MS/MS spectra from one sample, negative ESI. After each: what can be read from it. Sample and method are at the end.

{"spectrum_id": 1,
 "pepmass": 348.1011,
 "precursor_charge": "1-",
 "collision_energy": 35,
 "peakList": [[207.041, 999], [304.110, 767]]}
Tentatively Ampicillin, CC1(C)SC2C(NC(=O)C(N)c3ccccc3)C(=O)N2C1C(=O)O or a related isomer (C16H19N3O4S, [M-H]-). A better scan would help confirm this. (p = 0.56). It comes off at 48.2 min.
Peaks:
- 304.110 C15H18N3O2S- loss of CO2
- 207.041 C9H7N2O4-
Possible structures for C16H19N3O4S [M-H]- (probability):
- Ampicillin, CC1(C)SC2C(NC(=O)C(N)c3ccccc3)C(=O)N2C1C(=O)O, p=0.56
- CC1(C)SC2CN(NC(=O)Cc3ccccc3)C(=O)N2C1C(=O)O, p=0.06
- Penicillin T, CC1(C)SC2C(NC(=O)Cc3ccc(N)cc3)C(=O)N2C1C(=O)O, p=0.06
- cephradine, CC1=C(C(=O)O)N2C(=O)C(NC(=O)C(N)C3=CCC=CC3)C2SC1, p=0.04
- not listed, p=0.28

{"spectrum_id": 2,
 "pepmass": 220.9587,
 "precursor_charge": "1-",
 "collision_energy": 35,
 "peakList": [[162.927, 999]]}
The ion is C8H5Cl2O3-. The selected precursor is its M+2 isotope peak. It comes off at 48.0 min.

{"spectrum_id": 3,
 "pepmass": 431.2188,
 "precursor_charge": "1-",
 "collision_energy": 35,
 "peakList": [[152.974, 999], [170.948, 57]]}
A weak lead: LPA 18:3, C21H37O7P, [M-H]-. A better scan would help confirm this. (p = 0.66). It comes off at 48.1 min.

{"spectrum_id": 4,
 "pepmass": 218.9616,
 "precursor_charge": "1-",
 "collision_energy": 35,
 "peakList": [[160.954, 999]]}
The ion is C8H5Cl2O3-. Some main peaks are unassigned, so the spectrum may be mixed. It comes off at 48.1 min.

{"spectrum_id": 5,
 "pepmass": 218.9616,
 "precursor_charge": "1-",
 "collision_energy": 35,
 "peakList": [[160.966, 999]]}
Tentative composition C8H5Cl2O3-. Some main peaks are unassigned, so the spectrum may be mixed. It comes off at 48.0 min.

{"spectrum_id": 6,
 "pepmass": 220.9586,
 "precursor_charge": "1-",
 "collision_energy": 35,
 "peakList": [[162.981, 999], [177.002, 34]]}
Tentative composition C8H5Cl2O3-. The selected precursor is its M+2 isotope peak. It comes off at 48.3 min.

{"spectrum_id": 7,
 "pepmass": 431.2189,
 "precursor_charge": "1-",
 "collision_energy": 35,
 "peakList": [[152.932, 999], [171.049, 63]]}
Tentative composition C21H36O7P-. A better scan would help confirm this. Some main peaks are unassigned, so the spectrum may be mixed. It comes off at 48.1 min.

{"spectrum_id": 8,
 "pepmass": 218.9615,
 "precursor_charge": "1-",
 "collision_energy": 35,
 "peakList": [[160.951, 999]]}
Tentative composition C8H5Cl2O3-. Some main peaks are unassigned, so the spectrum may be mixed. It comes off at 48.2 min.

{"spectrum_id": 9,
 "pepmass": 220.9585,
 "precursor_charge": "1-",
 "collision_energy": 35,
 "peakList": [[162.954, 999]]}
The ion is C8H5Cl2O3-. The selected precursor is its M+2 isotope peak. It comes off at 48.2 min.

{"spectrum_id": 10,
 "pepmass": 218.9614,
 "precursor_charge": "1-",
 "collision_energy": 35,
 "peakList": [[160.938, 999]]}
Tentative composition C8H5Cl2O3-. Some main peaks are unassigned, so the spectrum may be mixed. It comes off at 48.3 min.

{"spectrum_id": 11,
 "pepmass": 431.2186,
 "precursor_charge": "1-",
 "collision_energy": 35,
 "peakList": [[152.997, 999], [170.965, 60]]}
A weak lead: LPA 18:3, C21H37O7P, [M-H]-. (p = 0.62). It comes off at 48.2 min.
Peaks:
- 152.997 C3H6O5P-

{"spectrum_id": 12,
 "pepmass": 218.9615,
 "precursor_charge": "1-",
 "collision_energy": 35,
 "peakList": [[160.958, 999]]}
The ion is C8H5Cl2O3-. Likely class: Benzene and substituted derivatives. (p = 0.99). It comes off at 48.2 min.
Peaks:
- 160.958 C6H3Cl2O- loss of C2H2O2

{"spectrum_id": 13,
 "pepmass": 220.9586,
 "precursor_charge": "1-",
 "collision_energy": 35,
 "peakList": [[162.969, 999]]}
Tentative composition C8H5Cl2O3-. The selected precursor is its M+2 isotope peak. It comes off at 48.0 min.

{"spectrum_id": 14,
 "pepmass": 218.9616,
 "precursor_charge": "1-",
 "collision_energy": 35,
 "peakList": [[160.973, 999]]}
The ion is C8H5Cl2O3-. A better scan would help confirm this. Some main peaks are unassigned, so the spectrum may be mixed. It comes off at 48.1 min.

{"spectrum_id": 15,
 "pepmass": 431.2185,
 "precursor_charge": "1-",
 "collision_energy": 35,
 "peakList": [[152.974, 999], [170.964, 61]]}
A weak lead: LPA 18:3, C21H37O7P, [M-H]-. A better scan would help confirm this. (p = 0.66). It comes off at 48.2 min.

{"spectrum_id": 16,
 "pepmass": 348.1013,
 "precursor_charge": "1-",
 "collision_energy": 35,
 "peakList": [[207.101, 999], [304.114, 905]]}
Tentatively Ampicillin, CC1(C)SC2C(NC(=O)C(N)c3ccccc3)C(=O)N2C1C(=O)O or a related isomer (C16H19N3O4S, [M-H]-). A better scan would help confirm this. (p = 0.68). It comes off at 48.0 min.
Peaks:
- 304.114 C15H18N3O2S- loss of CO2
Possible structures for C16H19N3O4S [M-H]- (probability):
- Ampicillin, CC1(C)SC2C(NC(=O)C(N)c3ccccc3)C(=O)N2C1C(=O)O, p=0.68
- Penicillin T, CC1(C)SC2C(NC(=O)Cc3ccc(N)cc3)C(=O)N2C1C(=O)O, p=0.03
- not listed, p=0.29

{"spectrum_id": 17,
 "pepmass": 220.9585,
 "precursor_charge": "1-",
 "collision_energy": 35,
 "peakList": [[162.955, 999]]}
The ion is C8H5Cl2O3-. The selected precursor is its M+2 isotope peak. It comes off at 48.1 min.

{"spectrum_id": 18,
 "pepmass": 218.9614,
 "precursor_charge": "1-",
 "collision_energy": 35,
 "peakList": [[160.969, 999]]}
The ion is C8H5Cl2O3-. A better scan would help confirm this. Some main peaks are unassigned, so the spectrum may be mixed. It comes off at 48.2 min.

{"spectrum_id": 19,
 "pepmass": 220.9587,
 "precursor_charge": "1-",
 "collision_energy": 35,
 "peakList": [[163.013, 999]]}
Tentative composition C8H5Cl2O3-. The selected precursor is its M+2 isotope peak. It comes off at 48.1 min.

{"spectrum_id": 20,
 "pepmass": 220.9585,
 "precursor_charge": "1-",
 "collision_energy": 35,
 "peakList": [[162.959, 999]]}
The ion is C8H5Cl2O3-. The selected precursor is its M+2 isotope peak. It comes off at 48.2 min.

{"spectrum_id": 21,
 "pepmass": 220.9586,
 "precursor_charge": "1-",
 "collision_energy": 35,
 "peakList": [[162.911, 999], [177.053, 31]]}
The ion is C8H5Cl2O3-. The selected precursor is its M+2 isotope peak. It comes off at 48.2 min.

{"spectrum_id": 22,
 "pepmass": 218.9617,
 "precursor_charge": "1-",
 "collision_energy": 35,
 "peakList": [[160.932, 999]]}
Tentative composition C8H5Cl2O3-. Some main peaks are unassigned, so the spectrum may be mixed. It comes off at 48.1 min.

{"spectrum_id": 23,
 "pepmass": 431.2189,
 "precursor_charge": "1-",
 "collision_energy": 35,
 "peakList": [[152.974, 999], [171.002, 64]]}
A weak lead: LPA 18:3, C21H37O7P, [M-H]-. A better scan would help confirm this. (p = 0.66). It comes off at 48.1 min.

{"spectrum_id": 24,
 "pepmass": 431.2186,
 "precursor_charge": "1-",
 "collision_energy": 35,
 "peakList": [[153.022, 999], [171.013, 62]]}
Tentative composition C21H36O7P-. A better scan would help confirm this. Some main peaks are unassigned, so the spectrum may be mixed. It comes off at 48.0 min.

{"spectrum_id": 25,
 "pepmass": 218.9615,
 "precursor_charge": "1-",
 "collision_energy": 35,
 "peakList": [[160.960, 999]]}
The ion is C8H5Cl2O3-. A better scan would help confirm this. Some main peaks are unassigned, so the spectrum may be mixed. It comes off at 48.0 min.

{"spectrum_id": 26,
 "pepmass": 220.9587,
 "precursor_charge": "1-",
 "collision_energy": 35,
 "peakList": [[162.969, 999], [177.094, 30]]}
The ion is C8H5Cl2O3-. The selected precursor is its M+2 isotope peak. It comes off at 48.1 min.

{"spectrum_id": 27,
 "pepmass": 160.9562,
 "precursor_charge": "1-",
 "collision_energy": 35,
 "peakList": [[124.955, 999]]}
Tentative composition C6H3Cl2O-. Possibly formed in the source. Some main peaks are unassigned, so the spectrum may be mixed. It comes off at 48.2 min.

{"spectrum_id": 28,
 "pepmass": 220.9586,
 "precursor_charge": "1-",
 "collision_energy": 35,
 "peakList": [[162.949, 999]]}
The ion is C8H5Cl2O3-. The selected precursor is its M+2 isotope peak. It comes off at 48.1 min.

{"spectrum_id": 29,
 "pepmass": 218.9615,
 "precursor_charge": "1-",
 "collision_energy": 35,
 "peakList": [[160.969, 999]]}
Tentative composition C8H5Cl2O3-. Some main peaks are unassigned, so the spectrum may be mixed. It comes off at 48.2 min.

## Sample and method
Listed for the study as a whole: Jatropha curcas, blank sample
Mass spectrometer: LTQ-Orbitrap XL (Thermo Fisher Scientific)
Run details: dev stage: stage 2; tissue: fruit; organism: Jatropha curcas; isolate: KDRI2022_SE15_JC0002
Dataset: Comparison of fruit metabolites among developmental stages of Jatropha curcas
